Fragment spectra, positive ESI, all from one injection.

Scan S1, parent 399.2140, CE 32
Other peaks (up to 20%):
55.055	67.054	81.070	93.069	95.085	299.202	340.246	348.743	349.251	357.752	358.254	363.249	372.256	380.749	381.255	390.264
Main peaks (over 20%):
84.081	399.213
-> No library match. No formula scored well. Fragments with one fitting formula: 95.085 C7H11+, 93.069 C7H9+, 84.081 C5H10N+, 81.070 C6H9+, 67.054 C5H7+, 55.055 C4H7+. Possible markers: 84.081 (lysine or pipecolate immonium). The spectrum may be mixed. Elutes at 664 s.

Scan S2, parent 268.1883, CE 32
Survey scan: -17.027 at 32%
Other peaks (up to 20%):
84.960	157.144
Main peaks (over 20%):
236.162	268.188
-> Best ion formula, uncertain: C13H27NNaO3+. This scan alone may not settle the call. Confidence 0.82. Elutes at 664 s.
Peaks:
- 236.162 = C12H23NNaO2+ loss of CH4O
- 268.188 = C13H27NNaO3+ precursor

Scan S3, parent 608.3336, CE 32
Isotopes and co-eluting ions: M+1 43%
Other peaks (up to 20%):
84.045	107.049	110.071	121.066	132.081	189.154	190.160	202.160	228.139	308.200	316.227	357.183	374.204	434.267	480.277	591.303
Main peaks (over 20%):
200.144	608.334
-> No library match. No formula scored well. Fragments with one fitting formula: 132.081 C9H10N+, 110.071 C5H8N3+, 107.049 C7H7O+, 84.045 C4H6NO+. Elutes at 664 s.

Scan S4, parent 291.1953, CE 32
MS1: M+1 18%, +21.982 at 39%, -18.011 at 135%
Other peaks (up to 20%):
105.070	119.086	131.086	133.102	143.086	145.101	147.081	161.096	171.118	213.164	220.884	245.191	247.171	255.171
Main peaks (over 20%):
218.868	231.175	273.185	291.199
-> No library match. No formula scored well. Precursor loses H2O to 273.185, C2H4O2 to 231.175. Fragments with one fitting formula: 171.118 C13H15+, 145.101 C11H13+, 143.086 C11H11+, 133.102 C10H13+, 131.086 C10H11+, 119.086 C9H11+, 105.070 C8H9+. Elutes at 664 s.

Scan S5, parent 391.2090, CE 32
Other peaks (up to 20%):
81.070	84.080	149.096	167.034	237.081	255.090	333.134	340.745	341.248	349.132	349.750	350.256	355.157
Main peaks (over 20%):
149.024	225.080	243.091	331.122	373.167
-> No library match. No formula scored well. Fragments with one fitting formula: 84.080 C5H10N+, 81.070 C6H9+. The spectrum may be mixed. Elutes at 664 s.

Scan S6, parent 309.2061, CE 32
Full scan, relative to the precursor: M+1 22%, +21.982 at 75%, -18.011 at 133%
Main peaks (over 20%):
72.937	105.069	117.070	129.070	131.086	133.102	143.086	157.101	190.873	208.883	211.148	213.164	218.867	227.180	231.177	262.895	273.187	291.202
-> Best ion formula, uncertain: C18H29O4+. Elutes at 664 s.

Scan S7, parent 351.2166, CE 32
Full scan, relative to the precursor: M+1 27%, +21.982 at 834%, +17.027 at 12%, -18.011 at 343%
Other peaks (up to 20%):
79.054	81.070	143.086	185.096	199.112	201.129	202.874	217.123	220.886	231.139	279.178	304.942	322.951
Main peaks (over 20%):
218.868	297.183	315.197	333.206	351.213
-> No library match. No formula scored well. Precursor loses H2O to 333.206, 2 H2O to 315.197. Fragments with one fitting formula: 81.070 C6H9+, 79.054 C6H7+. Elutes at 664 s.

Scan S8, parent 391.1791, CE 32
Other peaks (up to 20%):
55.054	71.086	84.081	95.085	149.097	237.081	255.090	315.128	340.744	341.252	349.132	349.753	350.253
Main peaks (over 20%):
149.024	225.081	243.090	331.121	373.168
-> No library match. Ranked ion formulas (unconfirmed): C19H24FN4O4+ 0.27. Precursor loses H2O to 373.168. Fragments with one fitting formula: 149.097 C10H13O+, 95.085 C7H11+, 84.081 C5H10N+, 71.086 C5H11+, 55.054 C4H7+. Possible markers: 84.081 (lysine or pipecolate immonium). The spectrum may be mixed. Elutes at 665 s.

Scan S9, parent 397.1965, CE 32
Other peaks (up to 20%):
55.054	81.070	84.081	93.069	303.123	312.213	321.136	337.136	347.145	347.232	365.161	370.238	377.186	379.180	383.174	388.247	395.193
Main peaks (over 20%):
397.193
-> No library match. No formula scored well. Fragments with one fitting formula: 84.081 C5H10N+, 81.070 C6H9+, 55.054 C4H7+. Possible markers: 84.081 (lysine or pipecolate immonium). The spectrum may be mixed. Elutes at 665 s.

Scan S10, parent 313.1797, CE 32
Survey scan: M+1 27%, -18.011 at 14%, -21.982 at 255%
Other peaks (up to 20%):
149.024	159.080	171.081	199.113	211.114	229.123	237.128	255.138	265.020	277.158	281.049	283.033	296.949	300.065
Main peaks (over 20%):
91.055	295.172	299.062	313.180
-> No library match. No formula scored well. Fragments with one fitting formula: 91.055 C7H7+. Possible markers: 91.055 (benzyl or tropylium). Elutes at 665 s.

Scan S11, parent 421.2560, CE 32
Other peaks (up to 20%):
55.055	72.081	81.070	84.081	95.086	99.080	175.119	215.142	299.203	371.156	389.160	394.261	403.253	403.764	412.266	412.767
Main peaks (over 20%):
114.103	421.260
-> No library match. No formula scored well. Fragments with one fitting formula: 114.103 C5H12N3+, 99.080 C6H11O+, 95.086 C7H11+, 84.081 C5H10N+, 81.070 C6H9+, 72.081 C4H10N+, 55.055 C4H7+. Possible markers: 84.081 (lysine or pipecolate immonium). The spectrum may be mixed. Elutes at 665 s.

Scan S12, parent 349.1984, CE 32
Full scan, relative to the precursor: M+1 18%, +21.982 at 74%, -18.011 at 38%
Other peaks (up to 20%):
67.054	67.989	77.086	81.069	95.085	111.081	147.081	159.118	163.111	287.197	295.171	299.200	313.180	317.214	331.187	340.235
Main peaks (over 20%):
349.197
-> C18H30NaO5+; most likely C18H30O5 as [M+Na]+. No structure assigned. Confidence 0.74. Elutes at 666 s.
Peaks:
- 67.054 = C5H7+
- 81.069 = C6H9+
- 95.085 = C7H11+
- 111.081 = C7H11O+
- 147.081 = C10H11O+
- 159.118 = C12H15+
- 163.111 = C11H15O+
- 287.197 = C17H28NaO2+ loss of CH2O3
- 331.187 = C18H28NaO4+ loss of H2O
- 349.197 = C18H30NaO5+ precursor
Chance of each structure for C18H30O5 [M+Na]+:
- 2,3-Dinor-PGE1, CCCCCC(O)C=CC1C(O)CC(=O)C1CCCCC(=O)O (0.07)
- 16-E1c-PhytoP, CCC(O)C=CC1C(O)CC(=O)C1CCCCCCCC(=O)O (0.05)
- other (0.88)

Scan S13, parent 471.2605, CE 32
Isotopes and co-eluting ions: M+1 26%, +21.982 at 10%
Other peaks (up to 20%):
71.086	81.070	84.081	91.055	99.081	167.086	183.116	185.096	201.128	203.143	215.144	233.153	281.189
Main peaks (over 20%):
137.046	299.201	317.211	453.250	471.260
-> Best ion formula, uncertain: C25H35N4O5+. Another ion of the same compound would help confirm this. Confidence 0.73. Elutes at 666 s.
Peaks:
- 71.086 = C5H11+
- 81.070 = C6H9+
- 84.081 = C5H10N+
- 91.055 = C7H7+
- 99.081 = C6H11O+
- 137.046 = C5H5N4O+
- 167.086 = C13H11+
- 183.116 = C14H15+
- 185.096 = C13H13O+
- 201.128 = C14H17O+
- 203.143 = C14H19O+
- 215.144 = C15H19O+
- 281.189 = C18H23N3+•
- 299.201 = C20H27O2+
- 317.211 = C20H29O3+
- 453.250 = C25H33N4O4+ loss of H2O
- 471.260 = C25H35N4O5+ precursor

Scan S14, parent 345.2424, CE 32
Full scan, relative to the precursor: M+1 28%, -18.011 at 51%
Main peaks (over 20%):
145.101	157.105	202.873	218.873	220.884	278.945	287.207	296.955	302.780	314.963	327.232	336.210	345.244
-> Ion formula C22H33O3+; adduct and structure open. This scan alone may not settle the call. Much of the strong signal is not assigned to this ion. Elutes at 666 s.

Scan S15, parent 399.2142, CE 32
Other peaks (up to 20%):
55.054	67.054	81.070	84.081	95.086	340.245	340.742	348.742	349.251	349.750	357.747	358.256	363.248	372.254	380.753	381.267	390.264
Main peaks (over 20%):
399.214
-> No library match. No formula scored well. Fragments with one fitting formula: 95.086 C7H11+, 84.081 C5H10N+, 81.070 C6H9+, 67.054 C5H7+, 55.054 C4H7+. Possible markers: 84.081 (lysine or pipecolate immonium). The spectrum may be mixed. Elutes at 667 s.

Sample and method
Organism or sample type: Homo sapiens
Acquired on: Thermo Q Exactive HF-X Orbitrap
Clinical group: low semen quality
Material: seminal plasma
Birth outcome: Not-live birth
Sample: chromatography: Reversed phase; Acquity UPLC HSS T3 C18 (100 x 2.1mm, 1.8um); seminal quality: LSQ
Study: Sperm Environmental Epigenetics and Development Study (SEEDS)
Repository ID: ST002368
